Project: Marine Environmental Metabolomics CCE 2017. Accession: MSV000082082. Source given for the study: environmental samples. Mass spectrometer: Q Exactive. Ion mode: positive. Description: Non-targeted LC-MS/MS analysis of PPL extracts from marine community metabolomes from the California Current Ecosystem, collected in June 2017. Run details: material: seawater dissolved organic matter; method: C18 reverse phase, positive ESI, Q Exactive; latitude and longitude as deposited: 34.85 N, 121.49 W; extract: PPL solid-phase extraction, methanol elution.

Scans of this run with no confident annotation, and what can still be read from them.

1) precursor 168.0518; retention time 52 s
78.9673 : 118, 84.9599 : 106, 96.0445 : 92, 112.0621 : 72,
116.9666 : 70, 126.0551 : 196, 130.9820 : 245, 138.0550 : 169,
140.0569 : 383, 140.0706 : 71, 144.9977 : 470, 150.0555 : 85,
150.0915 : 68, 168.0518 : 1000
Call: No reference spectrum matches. No confident formula. Fragments with one fitting formula: 138.0550 C7H8NO2+, 126.0551 C6H8NO2+, 96.0445 C5H6NO+.

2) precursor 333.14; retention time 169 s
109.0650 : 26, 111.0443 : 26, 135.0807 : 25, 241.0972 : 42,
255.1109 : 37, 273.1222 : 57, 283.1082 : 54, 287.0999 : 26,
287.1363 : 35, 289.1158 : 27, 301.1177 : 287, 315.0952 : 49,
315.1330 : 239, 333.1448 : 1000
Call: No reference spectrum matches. No confident formula. Fragments with one fitting formula: 111.0443 C6H7O2+, 109.0650 C7H9O+.

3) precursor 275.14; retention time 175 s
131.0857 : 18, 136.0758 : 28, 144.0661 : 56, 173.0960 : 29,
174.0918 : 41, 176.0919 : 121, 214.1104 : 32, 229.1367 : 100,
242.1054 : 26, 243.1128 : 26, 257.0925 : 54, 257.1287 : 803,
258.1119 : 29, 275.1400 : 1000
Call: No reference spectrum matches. No confident formula. Fragments with one fitting formula: 144.0661 C6H10NO3+.

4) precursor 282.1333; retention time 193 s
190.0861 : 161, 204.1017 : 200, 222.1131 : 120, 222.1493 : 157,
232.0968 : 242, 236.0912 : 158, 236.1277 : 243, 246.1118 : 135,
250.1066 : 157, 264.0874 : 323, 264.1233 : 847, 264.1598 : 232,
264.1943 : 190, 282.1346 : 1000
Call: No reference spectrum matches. No confident formula.

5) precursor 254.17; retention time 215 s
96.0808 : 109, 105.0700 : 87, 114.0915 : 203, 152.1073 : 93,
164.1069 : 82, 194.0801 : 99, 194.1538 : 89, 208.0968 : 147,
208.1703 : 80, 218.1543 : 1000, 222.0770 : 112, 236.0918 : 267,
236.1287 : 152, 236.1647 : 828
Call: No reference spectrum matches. No confident formula. Fragments with one fitting formula: 105.0700 C8H9+, 96.0808 C6H10N+.

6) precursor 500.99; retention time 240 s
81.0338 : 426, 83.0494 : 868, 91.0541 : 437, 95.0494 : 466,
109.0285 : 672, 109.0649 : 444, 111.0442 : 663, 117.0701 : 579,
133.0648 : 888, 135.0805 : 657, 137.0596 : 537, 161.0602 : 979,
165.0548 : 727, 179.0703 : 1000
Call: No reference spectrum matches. No confident formula. Fragments with one fitting formula: 135.0805 C9H11O+, 117.0701 C9H9+, 111.0442 C6H7O2+, 109.0649 C7H9O+, 109.0285 C6H5O2+, 95.0494 C6H7O+, 91.0541 C7H7+, 83.0494 C5H7O+, 81.0338 C5H5O+.

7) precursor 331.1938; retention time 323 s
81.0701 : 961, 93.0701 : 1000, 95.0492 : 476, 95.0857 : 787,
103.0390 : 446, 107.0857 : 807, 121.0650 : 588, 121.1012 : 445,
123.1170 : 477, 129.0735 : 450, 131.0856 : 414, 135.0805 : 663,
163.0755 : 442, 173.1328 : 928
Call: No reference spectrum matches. No confident formula. Fragments with one fitting formula: 173.1328 C13H17+, 131.0856 C10H11+, 123.1170 C9H15+, 121.1012 C9H13+, 121.0650 C8H9O+, 107.0857 C8H11+, 103.0390 C4H7O3+, 95.0857 C7H11+, 95.0492 C6H7O+, 93.0701 C7H9+, 81.0701 C6H9+.

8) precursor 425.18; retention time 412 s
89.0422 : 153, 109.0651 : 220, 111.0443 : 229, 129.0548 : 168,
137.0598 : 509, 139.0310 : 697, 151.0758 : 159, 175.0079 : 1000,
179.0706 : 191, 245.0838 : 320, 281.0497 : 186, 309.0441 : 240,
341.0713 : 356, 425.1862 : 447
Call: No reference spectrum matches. No confident formula. Fragments with one fitting formula: 151.0758 C9H11O2+, 129.0548 C6H9O3+, 111.0443 C6H7O2+, 109.0651 C7H9O+.

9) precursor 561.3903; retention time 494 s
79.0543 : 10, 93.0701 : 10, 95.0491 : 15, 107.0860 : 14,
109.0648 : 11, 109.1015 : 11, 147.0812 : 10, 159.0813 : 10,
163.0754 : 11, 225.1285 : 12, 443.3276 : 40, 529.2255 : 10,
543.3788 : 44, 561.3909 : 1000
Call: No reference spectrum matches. No confident formula. Fragments with one fitting formula: 109.1015 C8H13+, 109.0648 C7H9O+, 107.0860 C8H11+, 95.0491 C6H7O+, 93.0701 C7H9+, 79.0543 C6H7+.

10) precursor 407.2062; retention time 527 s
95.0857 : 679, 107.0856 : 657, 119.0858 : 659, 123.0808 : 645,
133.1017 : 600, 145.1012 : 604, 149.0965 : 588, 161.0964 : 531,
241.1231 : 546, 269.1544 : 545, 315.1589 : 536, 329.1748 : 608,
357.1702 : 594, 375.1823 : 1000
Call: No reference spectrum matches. No confident formula. Fragments with one fitting formula: 149.0965 C10H13O+, 123.0808 C8H11O+, 119.0858 C9H11+, 107.0856 C8H11+, 95.0857 C7H11+.

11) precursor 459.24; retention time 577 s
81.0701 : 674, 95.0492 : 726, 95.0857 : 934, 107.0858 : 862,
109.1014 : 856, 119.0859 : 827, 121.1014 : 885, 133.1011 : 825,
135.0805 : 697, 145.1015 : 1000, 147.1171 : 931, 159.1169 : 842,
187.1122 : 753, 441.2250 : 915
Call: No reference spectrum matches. No confident formula. Fragments with one fitting formula: 147.1171 C11H15+, 135.0805 C9H11O+, 121.1014 C9H13+, 119.0859 C9H11+, 109.1014 C8H13+, 107.0858 C8H11+, 95.0857 C7H11+, 95.0492 C6H7O+, 81.0701 C6H9+.

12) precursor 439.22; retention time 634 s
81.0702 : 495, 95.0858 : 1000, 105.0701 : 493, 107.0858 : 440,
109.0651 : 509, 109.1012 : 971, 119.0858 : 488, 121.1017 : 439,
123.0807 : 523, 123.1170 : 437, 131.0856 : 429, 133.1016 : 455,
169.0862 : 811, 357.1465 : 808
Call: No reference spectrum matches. No confident formula. Fragments with one fitting formula: 169.0862 C9H13O3+, 131.0856 C10H11+, 123.1170 C9H15+, 123.0807 C8H11O+, 121.1017 C9H13+, 119.0858 C9H11+, 109.1012 C8H13+, 109.0651 C7H9O+, 107.0858 C8H11+, 105.0701 C8H9+, 95.0858 C7H11+, 81.0702 C6H9+.

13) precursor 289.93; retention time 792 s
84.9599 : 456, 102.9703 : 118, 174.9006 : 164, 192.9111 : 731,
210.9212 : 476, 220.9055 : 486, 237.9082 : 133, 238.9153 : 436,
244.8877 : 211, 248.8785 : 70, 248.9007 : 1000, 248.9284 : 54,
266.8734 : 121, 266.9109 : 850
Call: Likely inorganic or metal-containing ion.
